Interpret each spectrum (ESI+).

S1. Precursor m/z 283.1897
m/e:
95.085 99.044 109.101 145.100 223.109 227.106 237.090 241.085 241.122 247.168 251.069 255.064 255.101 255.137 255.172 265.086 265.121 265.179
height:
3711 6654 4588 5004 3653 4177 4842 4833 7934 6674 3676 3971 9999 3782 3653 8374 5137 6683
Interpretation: Ion C16H27O4+, likely [M+H]+ of C16H26O4; structure open. Retention 7.2 min.

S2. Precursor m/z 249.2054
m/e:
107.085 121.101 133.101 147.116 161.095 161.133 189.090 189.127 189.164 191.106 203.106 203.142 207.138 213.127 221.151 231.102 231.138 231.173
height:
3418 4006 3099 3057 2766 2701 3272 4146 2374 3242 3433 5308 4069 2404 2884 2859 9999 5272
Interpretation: Tentative composition C13H29O4+. This spectrum alone may not be enough to confirm it. Retention 7.3 min.

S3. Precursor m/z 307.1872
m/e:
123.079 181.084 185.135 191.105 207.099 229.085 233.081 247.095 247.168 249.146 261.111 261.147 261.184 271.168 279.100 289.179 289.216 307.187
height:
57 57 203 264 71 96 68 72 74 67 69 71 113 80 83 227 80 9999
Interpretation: Tentative composition C16H28NaO4+. Retention 7.3 min.

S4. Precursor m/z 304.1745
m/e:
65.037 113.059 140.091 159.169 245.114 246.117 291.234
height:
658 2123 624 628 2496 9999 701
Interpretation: Tentative composition C14H26NO6+. A better scan would help confirm this. Retention 7.6 min.

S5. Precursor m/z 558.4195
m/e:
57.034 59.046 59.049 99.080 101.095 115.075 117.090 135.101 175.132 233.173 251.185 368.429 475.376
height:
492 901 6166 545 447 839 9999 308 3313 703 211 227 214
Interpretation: Likely PPG (9), CC(O)COC(C)COC(C)COC(C)COC(C)COC(C)COC(C)COC(C)COC(C)CO (C27H56O10, [M+NH4]+). Class: Organooxygen compounds. Retention 7.8 min.
Chance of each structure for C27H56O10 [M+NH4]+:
PPG (9), CC(O)COC(C)COC(C)COC(C)COC(C)COC(C)COC(C)COC(C)COC(C)CO, p=0.70
something else, p=0.30
Fragment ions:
233.173 = C12H25O4+
175.132 = C9H19O3+
117.090 = C6H13O2+
115.075 = C6H11O2+
101.095 = C6H13O+
99.080 = C6H11O+
59.049 = C3H7O+
57.034 = C3H5O+

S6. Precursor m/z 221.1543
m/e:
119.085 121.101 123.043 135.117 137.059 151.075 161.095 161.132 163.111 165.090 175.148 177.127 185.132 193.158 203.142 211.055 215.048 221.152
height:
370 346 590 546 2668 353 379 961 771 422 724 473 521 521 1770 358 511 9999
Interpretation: Neutral losses: H2O to 203.142, CO to 193.158, CH2O2 to 175.148, C2H4O2 to 161.132. Small ions: 165.090 C10H13O2+, 163.111 C11H15O+, 161.132 C12H17+, 137.059 C8H9O2+, 135.117 C10H15+, 123.043 C7H7O2+, 121.101 C9H13+, 119.085 C9H11+. No confident formula. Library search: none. Retention 7.8 min.

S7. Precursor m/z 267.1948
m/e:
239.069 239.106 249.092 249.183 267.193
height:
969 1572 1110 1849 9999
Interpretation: Tentative composition C16H27O3+. Retention 8.1 min.

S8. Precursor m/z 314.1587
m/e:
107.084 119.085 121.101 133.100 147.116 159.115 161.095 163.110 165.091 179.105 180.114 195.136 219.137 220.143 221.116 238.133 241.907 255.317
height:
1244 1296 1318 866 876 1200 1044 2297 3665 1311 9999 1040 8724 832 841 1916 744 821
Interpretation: Small ions: 161.095 C11H13O+, 121.101 C9H13+, 119.085 C9H11+. No confident formula. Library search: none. Retention 8.1 min.

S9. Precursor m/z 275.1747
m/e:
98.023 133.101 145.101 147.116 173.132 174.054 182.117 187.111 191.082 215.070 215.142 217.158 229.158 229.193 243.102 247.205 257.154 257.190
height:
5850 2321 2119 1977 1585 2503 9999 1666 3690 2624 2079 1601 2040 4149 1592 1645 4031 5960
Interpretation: Ion C16H23N2O2+, likely [M+H]+ of C16H22N2O2; structure open. Class: Benzene and substituted derivatives. A better scan would help confirm this. Retention 8.6 min.
Fragment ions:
217.158 = C15H21O+
215.142 = C15H19O+
187.111 = C13H15O+
182.117 = C10H16NO2+
174.054 = C10H8NO2+
173.132 = C13H17+
147.116 = C11H15+
145.101 = C11H13+
133.101 = C10H13+
98.023 = C4H4NO2+

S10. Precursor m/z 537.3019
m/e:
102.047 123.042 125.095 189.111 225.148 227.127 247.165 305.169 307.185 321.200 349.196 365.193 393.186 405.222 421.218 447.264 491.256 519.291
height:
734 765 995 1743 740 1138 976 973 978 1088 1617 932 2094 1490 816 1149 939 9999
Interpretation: Neutral losses: H2O to 519.291. No confident formula. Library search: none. Retention 8.6 min.

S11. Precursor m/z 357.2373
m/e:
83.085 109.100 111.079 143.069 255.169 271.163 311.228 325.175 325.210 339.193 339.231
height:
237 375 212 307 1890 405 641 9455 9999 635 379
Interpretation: Tentative composition C18H33N2O5+. Retention 8.8 min.
Fragment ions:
325.210 = C17H29N2O4+
271.163 = C13H23N2O4+
255.169 = C13H23N2O3+

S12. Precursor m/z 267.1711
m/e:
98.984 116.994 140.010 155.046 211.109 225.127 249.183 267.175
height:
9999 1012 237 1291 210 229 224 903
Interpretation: Likely Tributyl phosphate, CCCCOP(=O)(OCCCC)OCCCC (C12H27O4P, [M+H]+). Class: Organic phosphoric acids and derivatives. Retention 9.3 min.
Chance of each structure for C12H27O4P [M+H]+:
Tributyl phosphate, CCCCOP(=O)(OCCCC)OCCCC, p=0.83
something else, p=0.17
Fragment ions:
155.046 = C4H12O4P+
98.984 = H4O4P+

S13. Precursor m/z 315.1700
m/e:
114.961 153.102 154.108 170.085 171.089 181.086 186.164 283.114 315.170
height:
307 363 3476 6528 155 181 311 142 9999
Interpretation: Small ions: 154.108 C6H12N5+, 153.102 C8H13N2O+. No confident formula. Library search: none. Retention 9.3 min.

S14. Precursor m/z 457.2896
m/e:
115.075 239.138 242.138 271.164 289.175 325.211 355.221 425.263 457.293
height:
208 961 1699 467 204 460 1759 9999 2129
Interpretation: Tentative composition C23H41N2O7+. Retention 9.5 min.
Fragment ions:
457.293 = C23H41N2O7+ precursor
425.263 = C22H37N2O6+
355.221 = C18H31N2O5+
325.211 = C17H29N2O4+
271.164 = C13H23N2O4+
242.138 = C12H20NO4+
239.138 = C12H19N2O3+

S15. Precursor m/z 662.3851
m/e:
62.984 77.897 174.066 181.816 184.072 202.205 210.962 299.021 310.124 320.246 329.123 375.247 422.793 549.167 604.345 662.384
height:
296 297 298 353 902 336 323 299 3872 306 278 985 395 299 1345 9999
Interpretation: Ion C34H57NNaO10+, likely [M+Na]+ of C34H57NO10; structure open. Retention 9.5 min.
Fragment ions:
662.384 = C34H57NNaO10+ precursor
310.124 = C13H21NNaO6+
184.072 = C10H11NNaO+
62.984 = C2NaO+

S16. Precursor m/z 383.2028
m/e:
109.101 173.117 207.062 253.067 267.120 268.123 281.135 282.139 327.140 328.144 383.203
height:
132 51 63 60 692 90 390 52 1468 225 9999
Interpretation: Likely Tributyl citrate, CCCCOC(=O)CC(O)(CC(=O)OCCCC)C(=O)OCCCC (C18H32O7, [M+Na]+). Class: Carboxylic acids and derivatives. Retention 9.7 min.
Chance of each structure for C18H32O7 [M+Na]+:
Tributyl citrate, CCCCOC(=O)CC(O)(CC(=O)OCCCC)C(=O)OCCCC, p=0.86
tris(2-methylpropyl) 2-hydroxypropane-1,2,3-tricarboxylate, CC(C)COC(=O)CC(O)(CC(=O)OCC(C)C)C(=O)OCC(C)C, p=0.06
something else, p=0.08
Fragment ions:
383.203 = C18H32NaO7+ precursor
327.140 = C14H24NaO7+
281.135 = C13H22NaO5+
267.120 = C12H20NaO5+
253.067 = C10H14NaO6+
207.062 = C9H12NaO4+
109.101 = C8H13+

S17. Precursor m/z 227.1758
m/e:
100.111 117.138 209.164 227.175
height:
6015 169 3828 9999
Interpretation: Neutral losses: H2O to 209.164. Small ions: 100.111 C6H14N+. No confident formula. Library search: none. Retention 9.7 min.

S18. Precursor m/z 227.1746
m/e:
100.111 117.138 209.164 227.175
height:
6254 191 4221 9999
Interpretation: [M+H]+ of C12H22N2O2; best candidate, uncertain: 1,8-diazacyclotetradecane-2,7-dione, O=C1CCCCC(=O)NCCCCCCN1. Retention 10.2 min.
Chance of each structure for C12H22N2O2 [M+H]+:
1,8-diazacyclotetradecane-2,7-dione, O=C1CCCCC(=O)NCCCCCCN1, p=0.65
something else, p=0.35
Fragment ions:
227.175 = C12H23N2O2+ precursor
209.164 = C12H21N2O+
100.111 = C6H14N+

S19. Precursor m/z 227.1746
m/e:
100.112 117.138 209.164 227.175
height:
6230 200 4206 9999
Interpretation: [M+H]+ of C12H22N2O2; best candidate, uncertain: 1,8-diazacyclotetradecane-2,7-dione, O=C1CCCCC(=O)NCCCCCCN1. Retention 10.3 min.
Chance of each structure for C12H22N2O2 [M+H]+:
1,8-diazacyclotetradecane-2,7-dione, O=C1CCCCC(=O)NCCCCCCN1, p=0.65
something else, p=0.35
Fragment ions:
227.175 = C12H23N2O2+ precursor
209.164 = C12H21N2O+
100.112 = C6H14N+

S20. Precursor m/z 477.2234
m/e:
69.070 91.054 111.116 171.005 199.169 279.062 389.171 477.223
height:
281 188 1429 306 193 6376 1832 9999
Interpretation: [M+Na]+ of C27H34O6; a weak lead is CC(C)C(=O)OCC(C)(C)C(OC(=O)c1ccccc1C(=O)OCc1ccccc1)C(C)C or something close to it. Class: Benzene and substituted derivatives. Retention 10.4 min.
Chance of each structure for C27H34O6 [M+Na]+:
CC(C)C(=O)OCC(C)(C)C(OC(=O)c1ccccc1C(=O)OCc1ccccc1)C(C)C, p=0.56
CCCC(=O)OCC(C)(C)C(OC(=O)c1ccccc1C(=O)OCc1ccccc1)C(C)C, p=0.08
CC(C)C(=O)OC(C(C)C)C(C)(C)COC(=O)c1ccccc1C(=O)OCc1ccccc1 (in silico), p=0.03
something else, p=0.33
Fragment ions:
477.223 = C27H34NaO6+ precursor
389.171 = C23H26NaO4+
279.062 = C15H12NaO4+
111.116 = C8H15+
69.070 = C5H9+

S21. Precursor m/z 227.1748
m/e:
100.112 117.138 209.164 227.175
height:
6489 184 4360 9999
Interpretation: [M+H]+ of C12H22N2O2; best candidate, uncertain: 1,8-diazacyclotetradecane-2,7-dione, O=C1CCCCC(=O)NCCCCCCN1. Retention 10.5 min.
Chance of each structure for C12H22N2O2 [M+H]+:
1,8-diazacyclotetradecane-2,7-dione, O=C1CCCCC(=O)NCCCCCCN1, p=0.65
something else, p=0.35
Fragment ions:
227.175 = C12H23N2O2+ precursor
209.164 = C12H21N2O+
100.112 = C6H14N+

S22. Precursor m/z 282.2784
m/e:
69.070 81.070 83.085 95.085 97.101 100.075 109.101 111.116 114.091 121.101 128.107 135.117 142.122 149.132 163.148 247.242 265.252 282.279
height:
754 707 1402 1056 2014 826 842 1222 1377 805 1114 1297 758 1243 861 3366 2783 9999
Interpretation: A weak lead: FA 18:1 amide, C18H35NO, [M+H]+. Retention 10.5 min.
Fragment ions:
282.279 = C18H36NO+ precursor
265.252 = C18H33O+
247.242 = C18H31+
149.132 = C11H17+
142.122 = C8H16NO+
135.117 = C10H15+
128.107 = C7H14NO+
121.101 = C9H13+
114.091 = C6H12NO+
111.116 = C8H15+
109.101 = C8H13+
100.075 = C5H10NO+
97.101 = C7H13+
95.085 = C7H11+
83.085 = C6H11+
81.070 = C6H9+
69.070 = C5H9+

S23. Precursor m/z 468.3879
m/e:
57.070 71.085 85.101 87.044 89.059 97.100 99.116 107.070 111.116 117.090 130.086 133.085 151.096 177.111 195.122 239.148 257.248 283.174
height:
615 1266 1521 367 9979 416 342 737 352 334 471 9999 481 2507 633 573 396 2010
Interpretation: Ion C24H54NO7+, likely [M+NH4]+ of C24H50O7; structure open. Class: Organooxygen compounds. Retention 10.9 min.
Chance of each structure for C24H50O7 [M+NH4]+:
Hexaethylene glycol monododecyl ether, CCCCCCCCCCCCOCCOCCOCCOCCOCCOCCO, p=0.38
CCCCCCCCCCC(C)OCCOCCOCCOCCOCCOCCO (in silico), p=0.05
something else, p=0.57
Fragment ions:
283.174 = C12H27O7+
239.148 = C10H23O6+
195.122 = C8H19O5+
151.096 = C6H15O4+
107.070 = C4H11O3+
97.100 = C7H13+
85.101 = C6H13+
71.085 = C5H11+
57.070 = C4H9+

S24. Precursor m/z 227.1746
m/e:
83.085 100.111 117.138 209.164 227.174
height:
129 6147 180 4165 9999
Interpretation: [M+H]+ of C12H22N2O2; best candidate, uncertain: 1,8-diazacyclotetradecane-2,7-dione, O=C1CCCCC(=O)NCCCCCCN1. Retention 11.0 min.
Chance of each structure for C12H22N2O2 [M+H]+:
1,8-diazacyclotetradecane-2,7-dione, O=C1CCCCC(=O)NCCCCCCN1, p=0.65
something else, p=0.35
Fragment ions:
227.174 = C12H23N2O2+ precursor
209.164 = C12H21N2O+
100.111 = C6H14N+

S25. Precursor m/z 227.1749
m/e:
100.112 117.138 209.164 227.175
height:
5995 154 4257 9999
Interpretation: [M+H]+ of C12H22N2O2; best candidate, uncertain: 1,8-diazacyclotetradecane-2,7-dione, O=C1CCCCC(=O)NCCCCCCN1. Retention 11.1 min.
Chance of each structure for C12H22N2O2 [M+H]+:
1,8-diazacyclotetradecane-2,7-dione, O=C1CCCCC(=O)NCCCCCCN1, p=0.65
something else, p=0.35
Fragment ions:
227.175 = C12H23N2O2+ precursor
209.164 = C12H21N2O+
100.112 = C6H14N+

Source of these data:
Source given for the study: environmental samples
Mass spectrometer: LTQ Orbitrap Elite
Sample metadata: material: sea spray aerosol on filter
Title: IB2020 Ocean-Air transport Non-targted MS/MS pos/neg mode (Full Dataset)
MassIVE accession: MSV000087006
